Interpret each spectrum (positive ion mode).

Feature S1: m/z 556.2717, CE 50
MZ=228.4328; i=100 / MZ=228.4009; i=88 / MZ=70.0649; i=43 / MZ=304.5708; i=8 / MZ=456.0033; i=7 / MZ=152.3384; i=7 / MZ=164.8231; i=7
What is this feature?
The ion is C23H38N7O9+. This scan alone may not settle the call. Much of the strong signal is not assigned to this ion. Elutes at 10.7 min.

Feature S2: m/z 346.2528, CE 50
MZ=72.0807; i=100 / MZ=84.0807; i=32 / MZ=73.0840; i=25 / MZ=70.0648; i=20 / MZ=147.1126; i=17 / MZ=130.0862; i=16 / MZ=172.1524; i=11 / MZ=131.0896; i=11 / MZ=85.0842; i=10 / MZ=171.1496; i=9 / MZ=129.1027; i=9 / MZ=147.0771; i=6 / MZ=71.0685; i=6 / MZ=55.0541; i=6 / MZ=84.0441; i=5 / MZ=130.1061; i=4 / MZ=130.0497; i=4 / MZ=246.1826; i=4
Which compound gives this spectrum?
Tentatively valylvalyllysine, CC(C)C(N)C(=O)NC(C(=O)NC(CCCCN)C(=O)O)C(C)C or a related isomer (C16H32N4O4, [M+H]+). Likely class: Polypeptides. The selected precursor is its M+1 isotope peak. Elutes at 11.0 min.

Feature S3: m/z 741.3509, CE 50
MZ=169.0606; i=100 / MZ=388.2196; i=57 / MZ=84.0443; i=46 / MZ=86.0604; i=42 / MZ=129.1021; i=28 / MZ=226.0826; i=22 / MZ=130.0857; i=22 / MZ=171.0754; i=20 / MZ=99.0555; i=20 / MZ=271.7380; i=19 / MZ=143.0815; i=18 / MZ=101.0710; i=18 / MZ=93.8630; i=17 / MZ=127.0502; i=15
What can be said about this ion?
Fragments with one fitting formula: 169.0606 C7H9N2O3+, 143.0815 C6H11N2O2+, 130.0857 C6H12NO2+, 129.1021 C6H13N2O+, 127.0502 C5H7N2O2+, 101.0710 C4H9N2O+, 99.0555 C4H7N2O+, 86.0604 C4H8NO+, 84.0443 C4H6NO+. Commonly read as 84.0443 (glutamate or glutamine fragment), though other structures fit. Elutes at 11.7 min.

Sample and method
Sample origin: Escherichia coli
Acquired on: Thermo Orbitrap Exploris 240
Dose: 4x MIC
Material: culture supernatant
Time: 4 h
Strain: clinical isolate
Dataset: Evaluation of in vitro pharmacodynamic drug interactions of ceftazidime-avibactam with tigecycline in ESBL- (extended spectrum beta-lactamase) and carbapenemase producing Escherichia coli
